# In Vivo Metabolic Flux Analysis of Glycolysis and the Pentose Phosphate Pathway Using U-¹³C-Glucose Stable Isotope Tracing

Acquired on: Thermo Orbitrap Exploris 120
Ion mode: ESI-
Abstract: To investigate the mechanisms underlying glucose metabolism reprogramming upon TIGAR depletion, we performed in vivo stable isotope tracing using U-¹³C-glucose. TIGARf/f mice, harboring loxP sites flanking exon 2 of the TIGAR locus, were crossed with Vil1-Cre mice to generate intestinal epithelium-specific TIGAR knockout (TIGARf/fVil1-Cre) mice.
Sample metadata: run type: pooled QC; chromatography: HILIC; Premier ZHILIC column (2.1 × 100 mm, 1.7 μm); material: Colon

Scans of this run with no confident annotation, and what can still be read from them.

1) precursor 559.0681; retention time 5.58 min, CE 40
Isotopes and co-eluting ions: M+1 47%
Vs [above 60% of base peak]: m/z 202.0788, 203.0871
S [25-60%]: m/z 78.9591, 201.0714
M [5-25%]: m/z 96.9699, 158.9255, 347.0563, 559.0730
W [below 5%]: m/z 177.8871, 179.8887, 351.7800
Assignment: [M-H]- of C15H23N5O14P2; probably Adenosine 5'-diphosphoribose, Nc1ncnc2c1ncn2C1OC(COP(=O)(O)OP(=O)(O)OCC2OC(O)C(O)C2O)C(O)C1O or a near isomer. The selected precursor is its M+1 isotope peak.

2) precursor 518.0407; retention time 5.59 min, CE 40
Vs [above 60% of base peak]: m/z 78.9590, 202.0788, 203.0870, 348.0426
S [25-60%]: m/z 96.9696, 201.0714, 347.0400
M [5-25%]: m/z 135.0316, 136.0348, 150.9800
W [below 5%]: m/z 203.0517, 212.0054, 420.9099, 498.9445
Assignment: Small ions: 135.0316 C5H3N4O-. Candidate ion formulas, none certain: C12H17N5O16P-, score 0.22. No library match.

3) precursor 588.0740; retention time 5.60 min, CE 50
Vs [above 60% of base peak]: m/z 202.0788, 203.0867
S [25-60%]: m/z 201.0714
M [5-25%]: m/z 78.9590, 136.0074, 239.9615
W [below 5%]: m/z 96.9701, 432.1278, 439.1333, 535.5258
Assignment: [M-H]- of C16H25N5O15P2; a weak lead is GDP-L-fucose, CC1OC(OP(=O)(O)OP(=O)(O)OCC2OC(n3cnc4c(=O)[nH]c(N)nc43)C(O)C2O)C(O)C(O)C1O or something close to it. The spectrum may be mixed.
Possible structures for C16H25N5O15P2 [M-H]- (probability): 0.60 GDP-L-fucose, CC1OC(OP(=O)(O)OP(=O)(O)OCC2OC(n3cnc4c(=O)[nH]c(N)nc43)C(O)C2O)C(O)C(O)C1O; 0.40 none of these
Fragment ions: 78.9590: O3P-; 96.9701: H2O4P-

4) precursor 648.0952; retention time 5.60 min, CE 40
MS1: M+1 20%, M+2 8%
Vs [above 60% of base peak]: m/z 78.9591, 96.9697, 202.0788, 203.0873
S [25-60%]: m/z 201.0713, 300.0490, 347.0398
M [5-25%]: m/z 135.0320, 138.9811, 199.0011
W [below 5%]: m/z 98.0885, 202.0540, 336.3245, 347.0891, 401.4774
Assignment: Tentative composition C18H28N5O17P2-. This ion alone may not settle the call.
Fragment ions: 78.9591: O3P-; 96.9697: H2O4P-; 199.0011: C4H8O7P-; 347.0398: C10H12N4O8P-

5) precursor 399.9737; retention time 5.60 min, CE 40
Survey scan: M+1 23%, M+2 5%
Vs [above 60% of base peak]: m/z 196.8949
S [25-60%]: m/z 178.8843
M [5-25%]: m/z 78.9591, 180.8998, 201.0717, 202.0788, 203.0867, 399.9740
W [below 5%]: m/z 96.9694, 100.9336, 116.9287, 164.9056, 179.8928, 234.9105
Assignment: Reads as inorganic or metal-containing ion.

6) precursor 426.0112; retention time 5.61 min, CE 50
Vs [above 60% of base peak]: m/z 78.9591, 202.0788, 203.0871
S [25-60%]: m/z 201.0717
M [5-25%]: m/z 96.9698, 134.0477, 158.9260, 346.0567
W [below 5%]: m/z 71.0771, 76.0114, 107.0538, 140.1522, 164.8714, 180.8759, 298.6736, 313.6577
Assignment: Composition C10H13N5O10PS-; not identified further.

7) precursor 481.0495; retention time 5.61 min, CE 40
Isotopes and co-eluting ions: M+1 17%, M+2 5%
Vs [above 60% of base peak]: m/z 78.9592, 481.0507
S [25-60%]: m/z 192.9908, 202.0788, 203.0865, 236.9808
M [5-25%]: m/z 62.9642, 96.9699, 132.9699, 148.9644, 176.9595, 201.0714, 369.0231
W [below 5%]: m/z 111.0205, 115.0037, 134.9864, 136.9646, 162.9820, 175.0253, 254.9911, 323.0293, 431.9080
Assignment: Candidate ion formulas, none certain: C15H18N2O14P-, score 0.56. The first would be C15H19N2O14P as [M-H]-. Under C15H18N2O14P-: fragment formulas: 369.0231 C11H14O12P-, 323.0293 C9H12N2O9P-, 236.9808 C6H6O8P-, 192.9908 C5H6O6P-, 176.9595 C4H2O6P-, 175.0253 C6H7O6-, 148.9644 C3H2O5P-, 132.9699 C3H2O4P-, 111.0205 C4H3N2O2-, 96.9699 H2O4P-, 78.9592 O3P-. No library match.

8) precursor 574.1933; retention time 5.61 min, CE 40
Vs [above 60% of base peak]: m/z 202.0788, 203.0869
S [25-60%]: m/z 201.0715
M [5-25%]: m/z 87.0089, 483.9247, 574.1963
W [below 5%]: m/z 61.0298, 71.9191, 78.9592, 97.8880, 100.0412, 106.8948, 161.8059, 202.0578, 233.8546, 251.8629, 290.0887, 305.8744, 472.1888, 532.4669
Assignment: Small ions: 87.0089 C3H3O3-. Candidate ion formulas, none certain: C28H32NO12-, score 0.49. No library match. The spectrum may be mixed.

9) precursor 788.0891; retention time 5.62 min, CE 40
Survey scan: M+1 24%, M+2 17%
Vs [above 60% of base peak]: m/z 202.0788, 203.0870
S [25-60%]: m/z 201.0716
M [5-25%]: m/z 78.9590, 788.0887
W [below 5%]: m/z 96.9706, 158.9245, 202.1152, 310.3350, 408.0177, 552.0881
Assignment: [M+Na-2H]- of C21H36N7O16P3S; probably Coenzyme a, CC(C)(COP(=O)(O)OP(=O)(O)OCC1OC(n2cnc3c(N)ncnc32)C(O)C1OP(=O)(O)O)C(O)C(=O)NCCC(=O)NCCS or a near isomer. This ion alone may not settle the call.
Fragment ions: 78.9590: O3P-; 788.0887: precursor

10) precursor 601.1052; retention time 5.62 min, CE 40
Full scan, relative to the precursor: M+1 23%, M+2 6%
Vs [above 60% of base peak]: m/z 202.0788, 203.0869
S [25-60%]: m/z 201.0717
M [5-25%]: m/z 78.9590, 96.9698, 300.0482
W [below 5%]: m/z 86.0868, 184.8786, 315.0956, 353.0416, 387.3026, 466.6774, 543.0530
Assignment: Tentative composition C16H31N2O18P2-. This ion alone may not settle the call.
Fragment ions: 78.9590: O3P-; 96.9698: H2O4P-; 300.0482: C8H15NO9P-

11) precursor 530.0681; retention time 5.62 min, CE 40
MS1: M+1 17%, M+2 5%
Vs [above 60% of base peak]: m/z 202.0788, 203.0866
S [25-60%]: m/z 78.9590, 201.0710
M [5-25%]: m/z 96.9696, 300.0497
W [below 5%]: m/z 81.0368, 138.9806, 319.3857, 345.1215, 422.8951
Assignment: Candidate ion formulas, none certain: C13H26NO17P2-, score 0.70. Under C13H26NO17P2-: fragment formulas: 300.0497 C8H15NO9P-, 96.9696 H2O4P-, 78.9590 O3P-. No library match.

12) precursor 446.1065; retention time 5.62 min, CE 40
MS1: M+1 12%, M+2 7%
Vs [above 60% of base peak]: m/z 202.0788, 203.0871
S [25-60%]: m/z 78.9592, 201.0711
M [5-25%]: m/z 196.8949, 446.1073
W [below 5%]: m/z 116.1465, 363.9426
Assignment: Candidate ion formulas, none certain: C14H25NO13P-, score 0.72. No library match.

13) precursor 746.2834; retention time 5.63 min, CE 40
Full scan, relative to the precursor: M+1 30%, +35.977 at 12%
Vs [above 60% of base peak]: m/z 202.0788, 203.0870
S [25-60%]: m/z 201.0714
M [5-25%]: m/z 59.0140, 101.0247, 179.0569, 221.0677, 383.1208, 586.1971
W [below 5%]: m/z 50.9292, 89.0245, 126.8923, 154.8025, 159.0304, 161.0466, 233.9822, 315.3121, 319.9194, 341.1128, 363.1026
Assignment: Small ions: 101.0247 C4H5O3-, 59.0140 C2H3O2-. Formula: undetermined. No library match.

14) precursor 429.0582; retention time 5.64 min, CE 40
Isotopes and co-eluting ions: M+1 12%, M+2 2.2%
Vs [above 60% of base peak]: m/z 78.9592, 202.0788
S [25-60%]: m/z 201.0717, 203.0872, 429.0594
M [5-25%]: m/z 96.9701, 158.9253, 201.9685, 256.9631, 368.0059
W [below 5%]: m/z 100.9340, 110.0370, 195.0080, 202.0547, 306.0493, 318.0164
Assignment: Likely copper adduct ion: CuC13H22N2O10-.

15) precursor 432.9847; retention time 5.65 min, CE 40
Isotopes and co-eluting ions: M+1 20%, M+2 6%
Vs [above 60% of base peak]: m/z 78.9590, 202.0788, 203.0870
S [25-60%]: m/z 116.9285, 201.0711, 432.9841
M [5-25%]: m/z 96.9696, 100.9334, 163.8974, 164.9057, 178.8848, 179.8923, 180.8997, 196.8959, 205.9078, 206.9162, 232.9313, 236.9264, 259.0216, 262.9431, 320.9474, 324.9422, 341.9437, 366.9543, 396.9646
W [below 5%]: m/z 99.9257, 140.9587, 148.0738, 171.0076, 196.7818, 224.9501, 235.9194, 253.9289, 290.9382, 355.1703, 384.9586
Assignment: Reads as inorganic or metal-containing ion.

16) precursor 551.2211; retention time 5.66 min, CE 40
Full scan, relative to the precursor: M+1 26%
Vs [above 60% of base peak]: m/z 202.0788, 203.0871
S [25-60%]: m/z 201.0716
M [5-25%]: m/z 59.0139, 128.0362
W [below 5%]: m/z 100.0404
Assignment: Small ions: 59.0139 C2H3O2-. Candidate ion formulas, none certain: C30H35N2O6S-, score 0.15. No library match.
